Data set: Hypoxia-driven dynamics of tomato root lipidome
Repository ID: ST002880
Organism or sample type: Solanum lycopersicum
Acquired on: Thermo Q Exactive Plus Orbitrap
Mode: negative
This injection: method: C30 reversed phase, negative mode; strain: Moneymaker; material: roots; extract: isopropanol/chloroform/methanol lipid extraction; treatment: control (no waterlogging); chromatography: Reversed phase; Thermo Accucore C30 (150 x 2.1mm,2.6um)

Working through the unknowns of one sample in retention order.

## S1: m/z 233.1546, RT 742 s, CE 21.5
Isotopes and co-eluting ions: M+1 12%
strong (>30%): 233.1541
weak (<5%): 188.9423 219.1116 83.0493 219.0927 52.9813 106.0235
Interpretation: Tentative composition C15H21O2-. This scan alone may not settle the call.

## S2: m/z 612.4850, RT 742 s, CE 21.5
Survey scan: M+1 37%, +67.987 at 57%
strong (>30%): 281.2487 [C18H33O2-] 199.1697 [C12H23O2-]
weak (<5%): 281.2169 54.0314 398.0624
Interpretation: Tentative composition C35H66NO7-.

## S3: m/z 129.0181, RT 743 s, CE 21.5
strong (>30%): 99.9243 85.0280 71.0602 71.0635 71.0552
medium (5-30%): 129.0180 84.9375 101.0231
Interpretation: Likely inorganic or metal-containing ion. This scan alone may not settle the call. The spectrum may be mixed.

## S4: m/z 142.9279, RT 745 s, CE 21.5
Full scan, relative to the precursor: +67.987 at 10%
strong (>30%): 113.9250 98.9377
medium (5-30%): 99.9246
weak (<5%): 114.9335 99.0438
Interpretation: Likely inorganic or metal-containing ion.

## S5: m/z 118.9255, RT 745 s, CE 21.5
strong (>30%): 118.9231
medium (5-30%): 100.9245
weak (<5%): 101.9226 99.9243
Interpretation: Likely inorganic or metal-containing ion. The spectrum may be mixed.

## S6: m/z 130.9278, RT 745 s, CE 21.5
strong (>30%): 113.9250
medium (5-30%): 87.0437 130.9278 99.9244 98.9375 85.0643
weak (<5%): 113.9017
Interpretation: Likely inorganic or metal-containing ion.

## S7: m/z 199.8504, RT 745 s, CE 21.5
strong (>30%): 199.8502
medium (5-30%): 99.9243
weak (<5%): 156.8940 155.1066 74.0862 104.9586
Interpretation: Likely inorganic or metal-containing ion.

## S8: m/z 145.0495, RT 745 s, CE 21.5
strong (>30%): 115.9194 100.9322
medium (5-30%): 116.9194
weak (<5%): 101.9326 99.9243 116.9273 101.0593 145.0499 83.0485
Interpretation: Likely inorganic or metal-containing ion. The spectrum may be mixed.
